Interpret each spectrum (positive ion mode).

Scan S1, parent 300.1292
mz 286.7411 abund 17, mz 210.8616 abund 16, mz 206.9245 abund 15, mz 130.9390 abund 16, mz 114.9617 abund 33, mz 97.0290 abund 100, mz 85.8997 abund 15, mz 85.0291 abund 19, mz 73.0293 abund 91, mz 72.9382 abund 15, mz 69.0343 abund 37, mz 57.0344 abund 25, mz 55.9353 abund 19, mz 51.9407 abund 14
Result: Candidate ion formulas, none certain: C10H22NO9+ (score 0.58, explains 41%). If C10H22NO9+: main product ions: 97.0290 C5H5O2+, 85.0291 C4H5O2+, 73.0293 C3H5O2+, 69.0343 C4H5O+, 57.0344 C3H5O+. Retention 110 s. Energy setting: 60.

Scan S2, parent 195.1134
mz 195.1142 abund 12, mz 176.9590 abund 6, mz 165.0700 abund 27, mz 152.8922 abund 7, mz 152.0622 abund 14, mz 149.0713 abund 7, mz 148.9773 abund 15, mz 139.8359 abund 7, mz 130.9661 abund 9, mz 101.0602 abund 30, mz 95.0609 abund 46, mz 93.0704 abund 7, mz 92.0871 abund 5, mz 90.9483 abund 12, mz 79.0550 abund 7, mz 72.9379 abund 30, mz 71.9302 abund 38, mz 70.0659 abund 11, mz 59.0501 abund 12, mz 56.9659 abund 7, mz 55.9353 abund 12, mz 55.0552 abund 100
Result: Small ions: 149.0713 C8H9N2O+, 101.0602 C5H9O2+, 95.0609 C5H7N2+, 93.0704 C7H9+, 79.0550 C6H7+, 70.0659 C4H8N+. Retention 114 s. Energy setting: 60.

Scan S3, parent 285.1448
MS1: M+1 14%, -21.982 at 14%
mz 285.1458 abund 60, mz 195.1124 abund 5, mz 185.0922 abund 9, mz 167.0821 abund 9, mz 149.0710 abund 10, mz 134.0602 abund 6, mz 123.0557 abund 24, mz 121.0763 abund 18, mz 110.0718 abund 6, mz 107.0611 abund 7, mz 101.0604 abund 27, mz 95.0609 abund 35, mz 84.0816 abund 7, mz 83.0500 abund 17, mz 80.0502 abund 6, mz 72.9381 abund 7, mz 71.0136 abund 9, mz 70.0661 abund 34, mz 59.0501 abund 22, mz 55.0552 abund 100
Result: Ion formula probably C13H21N2O5+. Estimated probability 0.55. Retention 129 s. Energy setting: 60.
Fragment ions: 55.0552 C4H7+; 59.0501 C3H7O+; 70.0661 C4H8N+; 71.0136 C3H3O2+; 80.0502 C5H6N+; 83.0500 C5H7O+; 84.0816 C5H10N+; 95.0609 C5H7N2+; 101.0604 C5H9O2+; 107.0611 C6H7N2+; 121.0763 C7H9N2+; 123.0557 C6H7N2O+; 134.0602 C8H8NO+; 149.0710 C8H9N2O+; 167.0821 C8H11N2O2+; 185.0922 C8H13N2O3+; 285.1458 C13H21N2O5+ precursor

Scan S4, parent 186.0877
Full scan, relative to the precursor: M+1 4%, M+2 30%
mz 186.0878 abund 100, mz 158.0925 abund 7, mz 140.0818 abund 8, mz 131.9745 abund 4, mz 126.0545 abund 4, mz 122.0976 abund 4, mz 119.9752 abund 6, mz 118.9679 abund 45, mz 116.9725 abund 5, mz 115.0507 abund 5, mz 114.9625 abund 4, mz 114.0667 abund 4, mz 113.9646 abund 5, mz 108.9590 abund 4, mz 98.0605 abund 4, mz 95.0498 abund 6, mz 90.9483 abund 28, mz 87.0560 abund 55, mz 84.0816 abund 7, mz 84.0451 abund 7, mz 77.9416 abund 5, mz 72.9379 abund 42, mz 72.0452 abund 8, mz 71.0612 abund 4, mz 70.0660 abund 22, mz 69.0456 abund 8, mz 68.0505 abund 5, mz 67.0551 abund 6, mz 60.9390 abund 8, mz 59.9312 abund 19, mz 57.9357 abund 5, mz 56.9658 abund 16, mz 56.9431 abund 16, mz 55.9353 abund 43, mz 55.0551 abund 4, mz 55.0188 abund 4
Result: Ion formula probably C7H12N3O3+. This spectrum alone may not be enough to confirm it. Some main peaks are unassigned, so the spectrum may be mixed. Retention 135 s. Energy setting: 60.

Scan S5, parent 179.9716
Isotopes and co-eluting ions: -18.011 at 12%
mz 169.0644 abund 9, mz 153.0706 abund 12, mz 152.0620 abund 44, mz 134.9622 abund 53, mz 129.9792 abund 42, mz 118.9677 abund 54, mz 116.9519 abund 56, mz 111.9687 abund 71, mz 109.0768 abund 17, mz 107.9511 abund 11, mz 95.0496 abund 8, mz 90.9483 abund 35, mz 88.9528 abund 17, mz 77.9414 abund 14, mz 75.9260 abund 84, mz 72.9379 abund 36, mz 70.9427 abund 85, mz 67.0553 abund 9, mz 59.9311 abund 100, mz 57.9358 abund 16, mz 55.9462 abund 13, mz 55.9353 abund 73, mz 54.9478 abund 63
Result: Likely inorganic or metal-containing ion. Estimated probability 0.80. Retention 139 s. Energy setting: 60.

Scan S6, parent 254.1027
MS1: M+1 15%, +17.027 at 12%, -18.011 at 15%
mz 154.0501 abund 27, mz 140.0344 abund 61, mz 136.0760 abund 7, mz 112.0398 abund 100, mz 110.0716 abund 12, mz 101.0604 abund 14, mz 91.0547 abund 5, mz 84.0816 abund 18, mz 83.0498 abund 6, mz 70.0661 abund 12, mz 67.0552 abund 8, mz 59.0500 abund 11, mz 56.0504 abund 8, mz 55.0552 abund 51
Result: Small ions: 136.0760 C8H10NO+, 112.0398 C5H6NO2+, 110.0716 C5H8N3+, 101.0604 C5H9O2+, 91.0547 C7H7+, 84.0816 C5H10N+, 83.0498 C5H7O+, 59.0500 C3H7O+. Retention 173 s. Energy setting: 60.

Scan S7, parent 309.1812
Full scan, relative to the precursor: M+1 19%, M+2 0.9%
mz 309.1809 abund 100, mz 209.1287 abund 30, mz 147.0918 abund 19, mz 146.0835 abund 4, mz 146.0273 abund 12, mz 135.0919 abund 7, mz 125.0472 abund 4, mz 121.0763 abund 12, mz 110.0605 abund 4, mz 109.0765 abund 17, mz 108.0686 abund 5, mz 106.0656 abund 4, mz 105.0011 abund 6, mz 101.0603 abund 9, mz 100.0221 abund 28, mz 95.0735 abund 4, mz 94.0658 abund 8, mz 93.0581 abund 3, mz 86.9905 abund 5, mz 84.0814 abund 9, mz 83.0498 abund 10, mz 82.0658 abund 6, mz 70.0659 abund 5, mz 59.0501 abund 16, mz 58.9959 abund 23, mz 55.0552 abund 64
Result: Small ions: 135.0919 C8H11N2+, 121.0763 C7H9N2+, 110.0605 C6H8NO+, 109.0765 C6H9N2+, 106.0656 C7H8N+, 101.0603 C5H9O2+, 94.0658 C6H8N+, 84.0814 C5H10N+, 83.0498 C5H7O+, 82.0658 C5H8N+, 70.0659 C4H8N+. Retention 176 s. Energy setting: 60.

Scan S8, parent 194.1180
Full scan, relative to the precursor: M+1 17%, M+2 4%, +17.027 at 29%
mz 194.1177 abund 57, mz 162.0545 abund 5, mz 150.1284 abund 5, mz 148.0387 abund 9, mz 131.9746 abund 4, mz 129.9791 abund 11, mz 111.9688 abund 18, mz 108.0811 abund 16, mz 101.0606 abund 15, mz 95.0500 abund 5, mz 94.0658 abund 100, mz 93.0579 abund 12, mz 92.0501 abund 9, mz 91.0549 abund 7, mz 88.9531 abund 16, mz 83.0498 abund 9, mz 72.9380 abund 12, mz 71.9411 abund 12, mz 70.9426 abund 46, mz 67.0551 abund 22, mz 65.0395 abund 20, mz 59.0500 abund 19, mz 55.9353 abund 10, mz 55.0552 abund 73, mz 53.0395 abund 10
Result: Ion formula probably C11H16NO2+. This spectrum alone may not be enough to confirm it. Estimated probability 0.74. Retention 188 s. Energy setting: 60.
Chance of each structure for C11H16NO2 [M]+: 5-(2-methylpyridin-1-ium-1-yl)pentanoic acid, Cc1cccc[n+]1CCCCC(=O)O, p=0.22; 5-(4-methylpyridin-1-ium-1-yl)pentanoic acid, Cc1cc[n+](CCCCC(=O)O)cc1, p=0.14; none of these, p=0.64
Fragment ions: 53.0395 C4H5+; 55.0552 C4H7+; 59.0500 C3H7O+; 65.0395 C5H5+; 67.0551 C5H7+; 83.0498 C5H7O+; 91.0549 C7H7+; 92.0501 C6H6N+; 93.0579 C6H7N+•; 94.0658 C6H8N+; 95.0500 C6H7O+ (C5H9NO lost); 101.0606 C5H9O2+ (C6H7N lost); 108.0811 C7H10N+ (C4H6O2 lost); 150.1284 C10H16N+ (CO2 lost); 194.1177 C11H16NO2+ precursor

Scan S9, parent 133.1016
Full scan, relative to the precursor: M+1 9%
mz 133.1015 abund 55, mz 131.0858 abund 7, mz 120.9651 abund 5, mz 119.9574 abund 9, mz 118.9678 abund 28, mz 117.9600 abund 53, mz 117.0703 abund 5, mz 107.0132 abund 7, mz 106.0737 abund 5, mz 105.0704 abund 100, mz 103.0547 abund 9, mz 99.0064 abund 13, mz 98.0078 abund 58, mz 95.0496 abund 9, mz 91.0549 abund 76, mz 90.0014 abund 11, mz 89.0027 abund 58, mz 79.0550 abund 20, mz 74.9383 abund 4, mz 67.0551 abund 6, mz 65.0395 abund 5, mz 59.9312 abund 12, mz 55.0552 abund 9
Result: Ion formula C10H13+; adduct and structure open. Retention 203 s. Energy setting: 60.

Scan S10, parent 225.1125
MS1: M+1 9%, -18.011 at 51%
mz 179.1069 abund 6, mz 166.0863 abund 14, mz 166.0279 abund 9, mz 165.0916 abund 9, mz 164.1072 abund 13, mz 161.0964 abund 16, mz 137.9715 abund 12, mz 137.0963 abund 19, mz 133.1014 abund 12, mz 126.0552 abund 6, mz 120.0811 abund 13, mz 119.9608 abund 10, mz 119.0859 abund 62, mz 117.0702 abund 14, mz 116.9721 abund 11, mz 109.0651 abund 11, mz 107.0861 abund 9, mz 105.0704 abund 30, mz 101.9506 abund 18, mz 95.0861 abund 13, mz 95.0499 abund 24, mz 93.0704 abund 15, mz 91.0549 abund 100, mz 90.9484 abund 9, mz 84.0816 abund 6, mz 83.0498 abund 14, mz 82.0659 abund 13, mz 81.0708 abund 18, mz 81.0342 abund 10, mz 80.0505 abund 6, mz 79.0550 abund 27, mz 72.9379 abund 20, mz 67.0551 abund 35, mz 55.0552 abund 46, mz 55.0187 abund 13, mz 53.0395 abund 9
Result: Neutral losses: CH2O2 + H2O to 161.0964, C5H8O4 to 93.0704, C6H10O4 to 79.0550. Small ions: 133.1014 C10H13+, 120.0811 C8H10N+, 119.0859 C9H11+, 117.0702 C9H9+, 109.0651 C7H9O+, 107.0861 C8H11+, 105.0704 C8H9+, 95.0861 C7H11+, 95.0499 C6H7O+, 93.0704 C7H9+, 91.0549 C7H7+, 84.0816 C5H10N+, 83.0498 C5H7O+, 82.0659 C5H8N+, 81.0708 C6H9+, 81.0342 C5H5O+, 79.0550 C6H7+, 67.0551 C5H7+. Retention 205 s. Energy setting: 60.

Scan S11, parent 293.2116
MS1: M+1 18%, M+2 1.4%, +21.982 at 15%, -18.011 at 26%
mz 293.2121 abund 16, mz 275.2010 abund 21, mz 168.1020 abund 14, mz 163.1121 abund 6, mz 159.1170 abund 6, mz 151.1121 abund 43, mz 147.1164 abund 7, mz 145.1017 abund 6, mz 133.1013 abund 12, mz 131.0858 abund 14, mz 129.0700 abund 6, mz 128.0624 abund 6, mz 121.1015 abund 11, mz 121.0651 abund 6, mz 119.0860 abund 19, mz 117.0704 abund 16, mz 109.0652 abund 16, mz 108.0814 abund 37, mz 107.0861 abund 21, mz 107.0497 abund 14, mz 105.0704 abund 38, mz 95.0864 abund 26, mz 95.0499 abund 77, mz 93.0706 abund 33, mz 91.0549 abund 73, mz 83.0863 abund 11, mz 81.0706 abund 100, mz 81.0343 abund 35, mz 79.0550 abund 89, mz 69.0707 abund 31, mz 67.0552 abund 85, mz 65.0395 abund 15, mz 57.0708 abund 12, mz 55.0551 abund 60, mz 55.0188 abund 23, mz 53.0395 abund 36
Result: Ion formula C18H29O3+; adduct and structure open. A better scan would help confirm this. Estimated probability 0.98. Retention 210 s. Energy setting: 60.
Fragment ions: 53.0395 C4H5+; 55.0188 C3H3O+; 55.0551 C4H7+; 57.0708 C4H9+; 65.0395 C5H5+; 67.0552 C5H7+; 69.0707 C5H9+; 79.0550 C6H7+; 81.0343 C5H5O+; 81.0706 C6H9+; 83.0863 C6H11+; 91.0549 C7H7+; 93.0706 C7H9+; 95.0499 C6H7O+; 95.0864 C7H11+; 105.0704 C8H9+; 107.0497 C7H7O+; 107.0861 C8H11+; 109.0652 C7H9O+; 117.0704 C9H9+; 119.0860 C9H11+; 121.0651 C8H9O+; 121.1015 C9H13+; 129.0700 C10H9+; 131.0858 C10H11+; 133.1013 C10H13+; 145.1017 C11H13+; 151.1121 C10H15O+; 159.1170 C12H15+; 163.1121 C11H15O+; 293.2121 C18H29O3+ precursor

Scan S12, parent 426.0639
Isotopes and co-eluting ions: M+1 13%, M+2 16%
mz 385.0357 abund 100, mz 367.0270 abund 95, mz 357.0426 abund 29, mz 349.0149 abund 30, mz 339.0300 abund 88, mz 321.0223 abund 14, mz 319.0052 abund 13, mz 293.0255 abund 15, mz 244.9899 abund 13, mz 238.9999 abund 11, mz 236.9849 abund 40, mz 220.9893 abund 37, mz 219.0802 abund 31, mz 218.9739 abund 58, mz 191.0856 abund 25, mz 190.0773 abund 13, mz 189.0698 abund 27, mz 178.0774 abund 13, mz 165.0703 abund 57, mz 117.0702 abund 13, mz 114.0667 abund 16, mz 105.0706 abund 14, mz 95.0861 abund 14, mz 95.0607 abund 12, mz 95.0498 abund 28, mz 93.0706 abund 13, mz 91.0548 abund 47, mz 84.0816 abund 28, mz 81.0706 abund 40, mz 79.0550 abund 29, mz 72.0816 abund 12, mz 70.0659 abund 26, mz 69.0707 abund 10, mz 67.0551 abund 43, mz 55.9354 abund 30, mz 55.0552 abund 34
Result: Small ions: 117.0702 C9H9+, 114.0667 C4H8N3O+, 105.0706 C8H9+, 95.0861 C7H11+, 95.0607 C5H7N2+, 95.0498 C6H7O+, 93.0706 C7H9+, 91.0548 C7H7+, 84.0816 C5H10N+, 81.0706 C6H9+, 79.0550 C6H7+, 72.0816 C4H10N+, 70.0659 C4H8N+, 69.0707 C5H9+, 67.0551 C5H7+. Retention 214 s. Energy setting: 60.

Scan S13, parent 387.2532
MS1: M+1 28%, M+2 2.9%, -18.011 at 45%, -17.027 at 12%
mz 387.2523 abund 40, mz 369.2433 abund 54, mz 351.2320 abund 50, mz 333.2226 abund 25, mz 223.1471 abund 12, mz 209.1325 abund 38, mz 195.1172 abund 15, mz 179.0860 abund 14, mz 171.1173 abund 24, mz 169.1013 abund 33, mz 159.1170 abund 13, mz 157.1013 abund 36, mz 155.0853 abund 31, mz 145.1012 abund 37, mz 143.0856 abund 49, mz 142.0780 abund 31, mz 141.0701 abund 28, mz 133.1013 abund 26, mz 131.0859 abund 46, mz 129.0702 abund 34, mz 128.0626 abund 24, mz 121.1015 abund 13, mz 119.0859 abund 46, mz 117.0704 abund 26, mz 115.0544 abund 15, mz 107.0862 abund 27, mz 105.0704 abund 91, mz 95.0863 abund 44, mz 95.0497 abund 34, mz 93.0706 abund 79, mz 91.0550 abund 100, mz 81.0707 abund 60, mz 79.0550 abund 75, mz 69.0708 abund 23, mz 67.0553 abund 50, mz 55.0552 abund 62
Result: Neutral losses: H2O to 369.2433, 3 H2O to 333.2226. Small ions: 171.1173 C13H15+, 131.0859 C10H11+, 129.0702 C10H9+, 121.1015 C9H13+, 119.0859 C9H11+, 117.0704 C9H9+, 115.0544 C9H7+, 107.0862 C8H11+, 105.0704 C8H9+, 95.0863 C7H11+, 95.0497 C6H7O+, 93.0706 C7H9+, 91.0550 C7H7+, 81.0707 C6H9+, 79.0550 C6H7+, 69.0708 C5H9+. Retention 229 s. Energy setting: 60.

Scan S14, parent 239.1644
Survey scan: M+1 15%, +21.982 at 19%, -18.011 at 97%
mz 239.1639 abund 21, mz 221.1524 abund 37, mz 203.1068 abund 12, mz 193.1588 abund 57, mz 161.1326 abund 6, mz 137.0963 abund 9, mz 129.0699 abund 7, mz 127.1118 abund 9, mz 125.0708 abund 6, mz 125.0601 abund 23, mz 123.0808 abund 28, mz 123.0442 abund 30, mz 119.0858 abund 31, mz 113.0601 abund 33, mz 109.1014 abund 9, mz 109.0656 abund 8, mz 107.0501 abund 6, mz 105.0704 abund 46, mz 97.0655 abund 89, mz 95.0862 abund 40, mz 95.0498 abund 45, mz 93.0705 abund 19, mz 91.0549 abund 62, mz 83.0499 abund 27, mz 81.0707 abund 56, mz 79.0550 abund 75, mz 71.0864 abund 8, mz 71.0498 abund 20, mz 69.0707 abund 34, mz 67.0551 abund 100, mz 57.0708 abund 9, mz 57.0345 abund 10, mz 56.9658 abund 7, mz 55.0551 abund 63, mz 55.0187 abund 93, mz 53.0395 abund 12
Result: Ion formula C14H23O3+; adduct and structure open. A better scan would help confirm this. Estimated probability 0.97. Retention 233 s. Energy setting: 60.
Fragment ions: 53.0395 C4H5+; 55.0187 C3H3O+; 55.0551 C4H7+; 57.0345 C3H5O+; 57.0708 C4H9+; 67.0551 C5H7+; 69.0707 C5H9+; 71.0498 C4H7O+; 71.0864 C5H11+; 79.0550 C6H7+; 81.0707 C6H9+; 83.0499 C5H7O+; 91.0549 C7H7+; 93.0705 C7H9+; 95.0498 C6H7O+; 95.0862 C7H11+; 97.0655 C6H9O+; 105.0704 C8H9+; 107.0501 C7H7O+; 109.0656 C7H9O+; 109.1014 C8H13+; 113.0601 C6H9O2+; 119.0858 C9H11+; 123.0442 C7H7O2+; 123.0808 C8H11O+; 125.0601 C7H9O2+; 127.1118 C8H15O+; 129.0699 C10H9+; 137.0963 C9H13O+; 161.1326 C12H17+ (C2H6O3 lost); 193.1588 C13H21O+ (CH2O2 lost); 239.1639 C14H23O3+ precursor

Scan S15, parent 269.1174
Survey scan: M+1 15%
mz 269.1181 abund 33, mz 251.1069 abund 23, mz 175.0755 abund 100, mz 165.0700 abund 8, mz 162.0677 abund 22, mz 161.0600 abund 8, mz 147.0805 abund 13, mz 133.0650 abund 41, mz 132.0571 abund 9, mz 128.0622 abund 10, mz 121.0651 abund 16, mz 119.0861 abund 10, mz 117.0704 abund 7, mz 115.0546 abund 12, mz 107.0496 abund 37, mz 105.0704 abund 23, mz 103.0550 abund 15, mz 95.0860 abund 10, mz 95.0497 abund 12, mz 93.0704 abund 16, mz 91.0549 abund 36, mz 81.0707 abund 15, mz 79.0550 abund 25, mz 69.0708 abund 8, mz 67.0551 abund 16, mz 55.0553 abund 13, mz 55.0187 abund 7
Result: Ion formula probably C17H17O3+. This spectrum alone may not be enough to confirm it. Estimated probability 0.64. Retention 244 s. Energy setting: 60.
Chance of each structure for C17H18O4 [M+H-H2O]+: Diphenolic acid, CC(CCC(=O)O)(c1ccc(O)cc1)c1ccc(O)cc1, p=0.28; none of these, p=0.72
Fragment ions: 55.0187 C3H3O+; 55.0553 C4H7+; 67.0551 C5H7+; 69.0708 C5H9+; 79.0550 C6H7+; 81.0707 C6H9+; 91.0549 C7H7+; 93.0704 C7H9+; 95.0497 C6H7O+; 95.0860 C7H11+; 103.0550 C8H7+; 105.0704 C8H9+; 107.0496 C7H7O+; 115.0546 C9H7+; 117.0704 C9H9+; 119.0861 C9H11+; 121.0651 C8H9O+; 128.0622 C10H8+•; 133.0650 C9H9O+; 147.0805 C10H11O+; 161.0600 C10H9O2+; 162.0677 C10H10O2+•; 165.0700 C13H9+; 175.0755 C11H11O2+ (C6H6O lost); 269.1181 C17H17O3+ precursor

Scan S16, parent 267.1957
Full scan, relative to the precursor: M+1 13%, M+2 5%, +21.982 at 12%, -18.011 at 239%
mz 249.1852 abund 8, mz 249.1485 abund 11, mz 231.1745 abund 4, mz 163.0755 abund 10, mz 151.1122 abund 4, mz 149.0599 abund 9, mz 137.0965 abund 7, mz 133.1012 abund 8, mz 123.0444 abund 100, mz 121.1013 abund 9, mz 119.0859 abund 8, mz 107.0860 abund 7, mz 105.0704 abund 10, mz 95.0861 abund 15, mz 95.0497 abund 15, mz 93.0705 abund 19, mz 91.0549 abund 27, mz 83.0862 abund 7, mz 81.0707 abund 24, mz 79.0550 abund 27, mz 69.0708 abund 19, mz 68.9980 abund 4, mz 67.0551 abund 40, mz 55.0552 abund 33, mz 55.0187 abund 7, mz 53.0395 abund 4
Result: Ion C16H27O3+, likely [M+H]+ of C16H26O3; structure open. Estimated probability 0.82. Retention 257 s. Energy setting: 60.
Chance of each structure for C16H26O3 [M+H]+: 4-(5-hydroxydecyl)benzene-1,2-diol, CCCCCC(O)CCCCc1ccc(O)c(O)c1, p=0.06; 4-(9-hydroxydecyl)benzene-1,2-diol, CC(O)CCCCCCCCc1ccc(O)c(O)c1, p=0.05; Ramariolide C, CCCCCCCCCCC(O)C=C1C=CC(=O)O1, p=0.04; none of these, p=0.85
Fragment ions: 53.0395 C4H5+; 55.0187 C3H3O+; 55.0552 C4H7+; 67.0551 C5H7+; 68.9980 C3HO2+; 69.0708 C5H9+; 79.0550 C6H7+; 81.0707 C6H9+; 83.0862 C6H11+; 91.0549 C7H7+; 93.0705 C7H9+; 95.0497 C6H7O+; 95.0861 C7H11+; 105.0704 C8H9+; 107.0860 C8H11+; 119.0859 C9H11+; 121.1013 C9H13+; 123.0444 C7H7O2+; 133.1012 C10H13+; 137.0965 C9H13O+; 151.1122 C10H15O+

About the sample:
Species: Rattus norvegicus
MS platform: Thermo Q Exactive Orbitrap
Treatment: normal saline (control)
Material: feces
Health: healthy control
Sample metadata: duration: 2 weeks; concentration: 0.90%; sample source: normal saline
Data set: Bashaga Mongolian medicine anti-liver based on ' intestinal flora-tryptophan metabolism-liver axis ' Study on the mechanism of fiber action
